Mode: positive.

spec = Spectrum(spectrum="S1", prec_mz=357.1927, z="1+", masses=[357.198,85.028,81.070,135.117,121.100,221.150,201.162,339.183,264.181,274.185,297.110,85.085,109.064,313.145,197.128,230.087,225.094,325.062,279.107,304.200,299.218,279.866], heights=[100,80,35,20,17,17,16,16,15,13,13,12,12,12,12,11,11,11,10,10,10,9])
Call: Mass differences fit H2O to 339.183. Low-mass fragments fit 135.117 C10H15+, 85.028 C4H5O2+, 81.070 C6H9+. Candidate ion formulas, none certain: C19H25N4O3+ (57% of fragment height). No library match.

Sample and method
Organism or sample type: Homo sapiens
Mass spectrometer: 6545 Q-TOF LC/MS
Dataset: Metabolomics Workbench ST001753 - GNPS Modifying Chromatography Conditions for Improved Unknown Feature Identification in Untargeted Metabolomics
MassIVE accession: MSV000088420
